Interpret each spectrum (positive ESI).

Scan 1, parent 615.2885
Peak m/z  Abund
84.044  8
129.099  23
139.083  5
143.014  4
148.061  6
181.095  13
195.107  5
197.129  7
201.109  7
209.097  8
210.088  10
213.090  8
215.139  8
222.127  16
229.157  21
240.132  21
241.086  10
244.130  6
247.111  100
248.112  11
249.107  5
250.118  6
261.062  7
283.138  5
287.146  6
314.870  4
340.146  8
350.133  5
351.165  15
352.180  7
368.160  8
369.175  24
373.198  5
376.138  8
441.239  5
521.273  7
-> Ion C26H43N6O9S+, likely [M+H]+ of C26H42N6O9S; structure open. This scan alone may not settle the call. Confidence 0.70. Retention time: 119 s.
Candidates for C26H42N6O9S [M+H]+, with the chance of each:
  CSCCC(NC(=O)C1CCCN1C(=O)C(CCC(=O)O)NC(=O)C(CCCCN)NC(=O)C1CCC(=O)N1)C(=O)O (in silico) (0.15)
  other (0.85)
Assigned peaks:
  84.044 = C4H6NO+
  197.129 = C10H17N2O2+
  201.109 = C6H13N6O2+
  215.139 = C10H19N2O3+
  229.157 = C16H21O+
  244.130 = C10H18N3O4+
  250.118 = C12H16N3O3+

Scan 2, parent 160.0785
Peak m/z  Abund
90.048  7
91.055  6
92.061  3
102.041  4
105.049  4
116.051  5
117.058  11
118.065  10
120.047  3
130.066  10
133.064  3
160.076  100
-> Ion C10H10NO+, likely [M+H]+ of C10H9NO; structure open. Confidence 0.83. Retention time: 119 s.
Candidates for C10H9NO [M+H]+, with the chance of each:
  Indole-3-acetaldehyde, O=CCc1c[nH]c2ccccc12 (0.09)
  N-Acetylindole, CC(=O)n1ccc2ccccc21 (0.04)
  other (0.87)
Assigned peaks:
  91.055 = C7H7+ loss of C3H3NO
  116.051 = C8H6N+ loss of C2H4O
  118.065 = C8H8N+ loss of C2H2O
  130.066 = C9H8N+ loss of CH2O
  133.064 = C9H9O+ loss of HCN
  160.076 = C10H10NO+ precursor

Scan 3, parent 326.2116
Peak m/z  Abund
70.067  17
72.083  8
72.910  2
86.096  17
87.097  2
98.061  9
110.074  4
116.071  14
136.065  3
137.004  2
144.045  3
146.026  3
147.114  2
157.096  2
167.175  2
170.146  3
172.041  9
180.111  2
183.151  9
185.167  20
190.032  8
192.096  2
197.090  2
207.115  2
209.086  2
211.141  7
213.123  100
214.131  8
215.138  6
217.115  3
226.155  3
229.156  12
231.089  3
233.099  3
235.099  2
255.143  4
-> Tentatively Ile-Pro-Pro, CCC(C)C(N)C(=O)N1CCCC1C(=O)N1CCCC1C(=O)O or a related isomer (C16H27N3O4, [M+H]+). Confidence 0.51. Retention time: 121 s.
Candidates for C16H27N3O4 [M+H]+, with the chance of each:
  Ile-Pro-Pro, CCC(C)C(N)C(=O)N1CCCC1C(=O)N1CCCC1C(=O)O (0.32)
  Leu-Pro-Pro, CC(C)CC(N)C(=O)N1CCCC1C(=O)N1CCCC1C(=O)O (0.26)
  other (0.42)
Assigned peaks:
  70.067 = C4H8N+
  86.096 = C5H12N+
  98.061 = C5H8NO+
  116.071 = C5H10NO2+
  172.041 = C10H6NO2+
  183.151 = C10H19N2O+
  185.167 = C10H21N2O+
  213.123 = C10H17N2O3+
  215.138 = C10H19N2O3+
  229.156 = C11H21N2O3+ loss of C5H7NO

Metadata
Sample origin: Pseudomonas aeruginosa
MS platform: microTOF LC
Preparation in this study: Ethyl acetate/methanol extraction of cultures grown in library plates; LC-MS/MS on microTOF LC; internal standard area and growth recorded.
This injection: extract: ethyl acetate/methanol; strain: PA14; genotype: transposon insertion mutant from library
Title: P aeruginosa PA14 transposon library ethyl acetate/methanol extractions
